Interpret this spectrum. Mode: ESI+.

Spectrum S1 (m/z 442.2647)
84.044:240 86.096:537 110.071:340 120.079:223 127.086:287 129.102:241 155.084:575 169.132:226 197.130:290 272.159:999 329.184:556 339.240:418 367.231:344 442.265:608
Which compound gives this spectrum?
Best ion formula, uncertain: C20H36N5O6+. This scan alone may not settle the call. (p = 0.62). RT 137 s.
Fragment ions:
- 442.265 C20H36N5O6+ precursor
- 367.231 C18H31N4O4+ (C2H5NO2 lost)
- 329.184 C19H25N2O3+ (CH11N3O3 lost)
- 272.159 C12H22N3O4+ (C8H14N2O2 lost)
- 169.132 C9H17N2O+
- 155.084 C12H11+
- 129.102 C6H13N2O+
- 127.086 C6H11N2O+
- 120.079 C8H10N+
- 110.071 C5H8N3+
- 86.096 C5H12N+
- 84.044 C4H6NO+

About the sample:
Organism listed for the study: Homo sapiens
Instrument: maXis
Method: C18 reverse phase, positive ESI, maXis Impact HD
Medium: reinforced clostridial medium
Extract: SPE, 100% methanol elution
Material: culture supernatant
Strain: Porphyromonas sp. KLE1280
Setting: anaerobic
Title: HMP cultures full set
